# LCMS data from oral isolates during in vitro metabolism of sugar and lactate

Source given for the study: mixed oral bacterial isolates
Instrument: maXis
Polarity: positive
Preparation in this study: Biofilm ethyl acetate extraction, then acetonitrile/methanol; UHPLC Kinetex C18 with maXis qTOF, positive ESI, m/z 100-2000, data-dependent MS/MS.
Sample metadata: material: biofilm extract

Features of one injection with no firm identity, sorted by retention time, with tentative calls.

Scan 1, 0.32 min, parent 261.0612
98.984:4%,
115.041:3%,
127.036:3%,
142.945:3%,
156.978:2%,
164.928:16%,
165.012:2%,
189.083:4%,
201.038:5% <C8H9O6+>,
203.054:2% <C8H11O6+>,
229.033:33% <C9H9O7+>,
230.035:7%,
233.091:2%,
243.047:7% <C10H11O7+>,
244.896:4%,
244.970:2%,
259.041:9%,
261.057:100% <precursor>
Result: Tentatively tetramethyl ethene-1,1,2,2-tetracarboxylate, COC(=O)C(C(=O)OC)=C(C(=O)OC)C(=O)OC (C10H12O8, [M+H]+). (p = 0.68).
Possible structures for C10H12O8 [M+H]+ (probability): tetramethyl ethene-1,1,2,2-tetracarboxylate, COC(=O)C(C(=O)OC)=C(C(=O)OC)C(=O)OC: 0.68; other: 0.32

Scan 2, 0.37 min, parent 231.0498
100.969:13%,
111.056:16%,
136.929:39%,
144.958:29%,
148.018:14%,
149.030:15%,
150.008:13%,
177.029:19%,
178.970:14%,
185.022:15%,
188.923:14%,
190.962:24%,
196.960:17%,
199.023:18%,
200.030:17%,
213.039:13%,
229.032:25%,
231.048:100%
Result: Neutral losses: H2O to 213.039, CH4O to 199.023. Low-mass fragments fit 111.056 C5H7N2O+.

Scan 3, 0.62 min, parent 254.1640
98.061:17% <C5H8NO+>,
120.009:10%,
125.072:40% <C6H9N2O+>,
154.074:11%,
161.048:10%,
164.114:10%,
166.131:9%,
167.118:19% <C9H15N2O+>,
170.027:10%,
193.916:11%,
194.129:13% <C10H16N3O+>,
195.076:12%,
195.112:100% <C10H15N2O2+>,
196.113:16%,
209.133:9%,
235.174:9%,
237.136:12% <C11H17N4O2+>,
243.993:9%
Result: Tentatively Verpacamide A, NC(N)=NCCCC1NC(=O)C2CCCN2C1=O or a related isomer (C11H19N5O2, [M+H]+). Class: Carboxylic acids and derivatives. This scan alone may not settle the call. (p = 0.56).
Possible structures for C11H19N5O2 [M+H]+ (probability): Verpacamide A, NC(N)=NCCCC1NC(=O)C2CCCN2C1=O: 0.56; other: 0.44
